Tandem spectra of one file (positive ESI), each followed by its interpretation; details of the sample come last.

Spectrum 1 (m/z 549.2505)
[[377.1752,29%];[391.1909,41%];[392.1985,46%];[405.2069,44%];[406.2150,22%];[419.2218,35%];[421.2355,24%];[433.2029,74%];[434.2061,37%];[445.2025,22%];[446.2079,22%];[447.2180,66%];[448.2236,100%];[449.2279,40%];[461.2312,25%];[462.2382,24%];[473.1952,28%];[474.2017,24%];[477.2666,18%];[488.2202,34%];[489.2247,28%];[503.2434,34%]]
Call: Mass differences fit CH2O2 to 503.2434. Peaks explained: 447.2180 C29H27N4O+, 433.2029 C28H25N4O+. Likely formula C33H32N4O4 ([M+H]+, ion C33H33N4O4+). Likely class: Tetrapyrroles and derivatives. Confidence 0.92. RT = 451 s.
Chance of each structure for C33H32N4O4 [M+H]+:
0.15 C=Cc1c(C)c2cc3nc4c5c6[nH]c(cc7nc(cc1[nH]2)C(C)=C7CC)c(C)c6C(=O)OC5(O)C(=O)CCC4C3C
0.85 other

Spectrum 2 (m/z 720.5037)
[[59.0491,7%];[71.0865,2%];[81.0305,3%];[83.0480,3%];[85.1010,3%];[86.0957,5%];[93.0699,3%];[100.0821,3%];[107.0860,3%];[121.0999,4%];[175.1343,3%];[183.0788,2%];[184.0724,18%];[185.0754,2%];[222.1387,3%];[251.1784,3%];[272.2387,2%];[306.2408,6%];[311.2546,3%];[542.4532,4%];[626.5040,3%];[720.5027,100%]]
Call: Low-mass fragments fit 93.0699 C7H9+, 86.0957 C5H12N+, 59.0491 C3H7O+. RT = 495 s

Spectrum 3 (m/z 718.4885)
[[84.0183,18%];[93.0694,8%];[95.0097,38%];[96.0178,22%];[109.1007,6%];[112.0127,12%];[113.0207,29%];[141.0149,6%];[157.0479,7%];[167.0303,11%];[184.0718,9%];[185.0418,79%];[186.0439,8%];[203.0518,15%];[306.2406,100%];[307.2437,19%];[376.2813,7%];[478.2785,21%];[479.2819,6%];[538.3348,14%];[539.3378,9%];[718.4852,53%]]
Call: Low-mass fragments fit 109.1007 C8H13+, 93.0694 C7H9+. RT = 451 s

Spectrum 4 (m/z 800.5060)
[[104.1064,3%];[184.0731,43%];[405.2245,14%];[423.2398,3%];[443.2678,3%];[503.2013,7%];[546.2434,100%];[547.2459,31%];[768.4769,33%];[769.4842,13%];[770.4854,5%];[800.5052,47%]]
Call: Mass differences fit CH4O to 768.4769. Peaks explained: 768.4769 C41H71NO10P+, 546.2434 C25H41NO10P+, 503.2013 C23H36O10P+, 405.2245 C16H38O9P+. Best ion formula, uncertain: C42H75NO11P+. Confidence 0.51. RT = 459 s

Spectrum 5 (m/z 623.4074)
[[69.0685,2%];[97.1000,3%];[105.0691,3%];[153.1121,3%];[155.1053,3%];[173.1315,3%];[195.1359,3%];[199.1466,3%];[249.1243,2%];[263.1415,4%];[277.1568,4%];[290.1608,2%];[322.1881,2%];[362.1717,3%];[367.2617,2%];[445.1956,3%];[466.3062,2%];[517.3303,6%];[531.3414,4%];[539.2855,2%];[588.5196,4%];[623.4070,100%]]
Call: Peaks explained: 531.3414 C33H48NaO4+, 277.1568 C18H22NaO+, 105.0691 C8H9+. Best ion formula, uncertain: C40H56NaO4+. Confidence 0.66. RT = 468 s.
Chance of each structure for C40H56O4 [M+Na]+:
0.46 violaxanthin, CC(C=CC=C(C)C=CC12OC1(C)CC(O)CC2(C)C)=CC=CC=C(C)C=CC=C(C)C=CC12OC1(C)CC(O)CC2(C)C
0.05 5,6-epoxi-capsanthin, CC(C=CC=C(C)C=CC(=O)C1(C)CC(O)CC1(C)C)=CC=CC=C(C)C=CC=C(C)C=CC12OC1(C)CC(O)CC2(C)C
0.03 9'-cis-neoxanthin, CC(C=C=C1C(C)(C)CC(O)CC1(C)O)=CC=CC(C)=CC=CC=C(C)C=CC=C(C)C=CC12OC1(C)CC(O)CC2(C)C
0.46 other

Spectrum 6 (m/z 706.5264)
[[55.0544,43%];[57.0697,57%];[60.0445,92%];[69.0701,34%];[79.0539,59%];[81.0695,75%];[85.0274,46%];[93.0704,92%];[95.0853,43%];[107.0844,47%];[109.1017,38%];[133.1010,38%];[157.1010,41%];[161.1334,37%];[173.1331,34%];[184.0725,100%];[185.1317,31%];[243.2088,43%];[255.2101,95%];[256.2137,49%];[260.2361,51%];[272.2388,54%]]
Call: Low-mass fragments fit 93.0704 C7H9+, 81.0695 C6H9+, 60.0445 C2H6NO+. RT = 508 s

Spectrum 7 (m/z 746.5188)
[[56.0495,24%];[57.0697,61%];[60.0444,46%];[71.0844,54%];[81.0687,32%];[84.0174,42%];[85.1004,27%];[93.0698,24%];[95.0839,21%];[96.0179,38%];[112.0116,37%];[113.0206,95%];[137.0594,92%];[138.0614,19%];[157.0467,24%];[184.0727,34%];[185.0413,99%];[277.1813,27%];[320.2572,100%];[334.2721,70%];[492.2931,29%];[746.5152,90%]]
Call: Low-mass fragments fit 85.1004 C6H13+, 60.0444 C2H6NO+, 57.0697 C4H9+. Candidate ion formulas, none certain: C41H73NNaO9+, score 0.16. RT = 513 s

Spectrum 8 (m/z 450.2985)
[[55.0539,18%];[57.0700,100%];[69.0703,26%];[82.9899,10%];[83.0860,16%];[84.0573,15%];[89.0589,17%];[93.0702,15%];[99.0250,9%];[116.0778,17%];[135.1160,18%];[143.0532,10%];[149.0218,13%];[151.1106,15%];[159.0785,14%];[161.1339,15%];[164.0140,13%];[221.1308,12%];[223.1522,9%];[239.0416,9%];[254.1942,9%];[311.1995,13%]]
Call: Low-mass fragments fit 135.1160 C10H15+, 69.0703 C5H9+, 57.0700 C4H9+. RT = 467 s

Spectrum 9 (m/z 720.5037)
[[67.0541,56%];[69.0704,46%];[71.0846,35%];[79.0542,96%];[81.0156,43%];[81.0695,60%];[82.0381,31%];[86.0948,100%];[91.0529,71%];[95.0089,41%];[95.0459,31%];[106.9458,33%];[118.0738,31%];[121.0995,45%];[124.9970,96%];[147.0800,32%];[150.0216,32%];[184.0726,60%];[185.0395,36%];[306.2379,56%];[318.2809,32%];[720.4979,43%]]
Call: Low-mass fragments fit 81.0695 C6H9+, 79.0542 C6H7+, 67.0541 C5H7+. RT = 495 s

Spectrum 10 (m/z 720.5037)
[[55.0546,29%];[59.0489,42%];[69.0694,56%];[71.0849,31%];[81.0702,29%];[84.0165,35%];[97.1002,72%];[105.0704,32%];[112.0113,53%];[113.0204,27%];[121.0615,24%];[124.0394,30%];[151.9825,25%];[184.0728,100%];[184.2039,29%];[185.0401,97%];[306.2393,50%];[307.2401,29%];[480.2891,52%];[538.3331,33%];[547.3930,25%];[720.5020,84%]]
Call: Low-mass fragments fit 105.0704 C8H9+, 69.0694 C5H9+, 59.0489 C3H7O+. RT = 494 s

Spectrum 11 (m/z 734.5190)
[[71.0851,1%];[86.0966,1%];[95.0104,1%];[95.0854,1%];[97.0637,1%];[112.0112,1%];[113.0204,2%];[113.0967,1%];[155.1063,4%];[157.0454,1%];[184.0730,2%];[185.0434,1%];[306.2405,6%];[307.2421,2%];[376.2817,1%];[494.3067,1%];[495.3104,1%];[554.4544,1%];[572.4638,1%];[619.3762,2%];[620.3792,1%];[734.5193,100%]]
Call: Mass differences fit C6H10O5 to 572.4638, C6H12O6 to 554.4544. Low-mass fragments fit 113.0967 C7H13O+, 95.0854 C7H11+, 71.0851 C5H11+. RT = 509 s

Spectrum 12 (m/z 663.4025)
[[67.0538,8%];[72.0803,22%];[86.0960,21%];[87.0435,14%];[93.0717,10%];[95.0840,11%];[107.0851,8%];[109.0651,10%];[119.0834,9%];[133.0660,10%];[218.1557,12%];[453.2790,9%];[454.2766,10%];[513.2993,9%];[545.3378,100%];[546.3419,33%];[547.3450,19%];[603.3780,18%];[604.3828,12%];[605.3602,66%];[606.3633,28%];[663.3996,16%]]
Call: Low-mass fragments fit 87.0435 C4H7O2+, 86.0960 C5H12N+, 72.0803 C4H10N+. RT = 500 s

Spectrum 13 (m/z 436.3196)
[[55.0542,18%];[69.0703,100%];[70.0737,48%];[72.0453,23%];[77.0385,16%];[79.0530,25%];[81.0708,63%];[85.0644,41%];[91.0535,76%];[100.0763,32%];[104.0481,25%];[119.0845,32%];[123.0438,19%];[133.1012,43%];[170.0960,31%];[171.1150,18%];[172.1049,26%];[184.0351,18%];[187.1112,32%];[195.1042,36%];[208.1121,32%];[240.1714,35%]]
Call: Low-mass fragments fit 133.1012 C10H13+, 91.0535 C7H7+, 69.0703 C5H9+. Possible markers: 91.0535 (benzyl or tropylium). RT = 510 s

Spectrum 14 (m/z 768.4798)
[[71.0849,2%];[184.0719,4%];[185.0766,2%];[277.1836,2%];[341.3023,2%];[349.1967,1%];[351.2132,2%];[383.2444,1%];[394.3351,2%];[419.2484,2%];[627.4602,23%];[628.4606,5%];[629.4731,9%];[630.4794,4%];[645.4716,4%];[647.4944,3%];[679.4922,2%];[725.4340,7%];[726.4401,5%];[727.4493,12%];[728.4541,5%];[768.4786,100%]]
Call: Mass differences fit C2H8NO4P to 627.4602. Fragment formulas: 727.4493 C37H69NaO10P+, 725.4340 C37H67NaO10P+, 351.2132 C18H32NaO5+. Best ion formula, uncertain: C39H72NNaO10P+. Likely class: Glycerophospholipids. Confidence 0.64. RT = 466 s

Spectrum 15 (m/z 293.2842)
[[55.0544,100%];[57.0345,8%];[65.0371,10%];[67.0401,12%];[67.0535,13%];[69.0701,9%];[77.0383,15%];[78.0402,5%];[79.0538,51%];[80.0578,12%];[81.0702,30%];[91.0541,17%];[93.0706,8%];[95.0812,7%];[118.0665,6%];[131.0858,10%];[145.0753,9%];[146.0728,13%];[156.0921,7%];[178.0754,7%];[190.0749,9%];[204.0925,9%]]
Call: Fragments: 91.0541 C7H7+, 81.0702 C6H9+, 79.0538 C6H7+, 77.0383 C6H5+, 67.0535 C5H7+, 55.0544 C4H7+. Best ion formula, uncertain: C20H37O+. Confidence 0.81. RT = 505 s

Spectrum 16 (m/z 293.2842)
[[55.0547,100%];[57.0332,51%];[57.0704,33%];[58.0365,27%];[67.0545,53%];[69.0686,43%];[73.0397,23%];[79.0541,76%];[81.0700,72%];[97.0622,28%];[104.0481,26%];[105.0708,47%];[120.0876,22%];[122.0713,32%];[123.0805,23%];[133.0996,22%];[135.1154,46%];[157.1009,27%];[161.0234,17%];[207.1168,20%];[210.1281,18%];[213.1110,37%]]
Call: Fragment formulas: 79.0541 C6H7+, 55.0547 C4H7+. Best ion formula, uncertain: C20H37O+. RT = 506 s

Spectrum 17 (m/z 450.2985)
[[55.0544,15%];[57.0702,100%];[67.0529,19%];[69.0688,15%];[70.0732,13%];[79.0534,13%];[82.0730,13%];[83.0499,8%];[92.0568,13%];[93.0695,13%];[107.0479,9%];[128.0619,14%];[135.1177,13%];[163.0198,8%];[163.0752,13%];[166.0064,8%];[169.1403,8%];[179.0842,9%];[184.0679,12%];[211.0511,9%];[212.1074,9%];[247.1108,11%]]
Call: Low-mass fragments fit 79.0534 C6H7+, 57.0702 C4H9+, 55.0544 C4H7+. RT = 467 s

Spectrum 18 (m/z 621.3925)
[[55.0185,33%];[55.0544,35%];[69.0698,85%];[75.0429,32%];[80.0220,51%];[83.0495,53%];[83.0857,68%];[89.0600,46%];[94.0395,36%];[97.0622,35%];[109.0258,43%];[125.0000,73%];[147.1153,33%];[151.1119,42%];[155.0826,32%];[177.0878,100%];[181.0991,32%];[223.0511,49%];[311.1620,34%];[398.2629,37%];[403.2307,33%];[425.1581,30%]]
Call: Low-mass fragments fit 83.0857 C6H11+, 83.0495 C5H7O+, 69.0698 C5H9+. RT = 448 s

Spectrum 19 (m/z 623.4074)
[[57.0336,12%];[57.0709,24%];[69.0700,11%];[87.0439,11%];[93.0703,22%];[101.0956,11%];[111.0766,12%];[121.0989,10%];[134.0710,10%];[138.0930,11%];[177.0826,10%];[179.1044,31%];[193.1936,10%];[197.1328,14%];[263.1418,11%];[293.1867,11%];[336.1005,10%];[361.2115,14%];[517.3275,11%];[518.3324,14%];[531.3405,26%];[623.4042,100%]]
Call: Fragment formulas: 197.1328 C15H17+, 179.1044 C9H16NaO2+, 93.0703 C7H9+, 57.0336 C3H5O+. Best ion formula, uncertain: C40H56NaO4+. Confidence 0.66. RT = 468 s.
Chance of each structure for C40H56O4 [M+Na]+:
0.23 capsorubin, CC(C=CC=C(C)C=CC(=O)C1(C)CC(O)CC1(C)C)=CC=CC=C(C)C=CC=C(C)C=CC(=O)C1(C)CC(O)CC1(C)C
0.77 other

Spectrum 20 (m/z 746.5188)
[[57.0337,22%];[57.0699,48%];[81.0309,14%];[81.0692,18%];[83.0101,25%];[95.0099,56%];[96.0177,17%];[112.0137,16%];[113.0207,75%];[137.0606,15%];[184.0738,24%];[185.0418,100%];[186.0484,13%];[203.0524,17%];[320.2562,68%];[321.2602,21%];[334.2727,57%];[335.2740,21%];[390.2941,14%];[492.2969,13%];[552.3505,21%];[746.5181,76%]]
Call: Low-mass fragments fit 81.0692 C6H9+, 57.0699 C4H9+, 57.0337 C3H5O+. RT = 514 s

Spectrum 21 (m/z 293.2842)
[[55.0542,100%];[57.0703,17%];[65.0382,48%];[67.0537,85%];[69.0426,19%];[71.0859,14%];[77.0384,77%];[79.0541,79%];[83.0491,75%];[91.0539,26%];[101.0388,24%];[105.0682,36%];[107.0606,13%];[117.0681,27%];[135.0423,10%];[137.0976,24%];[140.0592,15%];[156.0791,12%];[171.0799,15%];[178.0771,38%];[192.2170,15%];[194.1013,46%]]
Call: Fragment formulas: 79.0541 C6H7+, 67.0537 C5H7+, 55.0542 C4H7+. Best ion formula, uncertain: C20H37O+. Confidence 0.67. RT = 506 s

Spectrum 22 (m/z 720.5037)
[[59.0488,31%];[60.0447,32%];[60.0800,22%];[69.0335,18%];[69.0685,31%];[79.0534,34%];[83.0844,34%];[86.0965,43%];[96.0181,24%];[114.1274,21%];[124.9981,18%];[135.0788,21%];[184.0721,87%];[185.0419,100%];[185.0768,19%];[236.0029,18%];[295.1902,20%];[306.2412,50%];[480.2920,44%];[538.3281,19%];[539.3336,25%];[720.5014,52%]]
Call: Low-mass fragments fit 86.0965 C5H12N+, 79.0534 C6H7+, 60.0447 C2H6NO+. RT = 493 s

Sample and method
Organism or sample type: Tunicata
Instrument: 6545 Q-TOF LC/MS
Preparation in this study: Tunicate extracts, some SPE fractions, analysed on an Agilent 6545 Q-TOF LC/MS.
Sample: material: tunicate; method: Agilent 6545 Q-TOF LC/MS
Project: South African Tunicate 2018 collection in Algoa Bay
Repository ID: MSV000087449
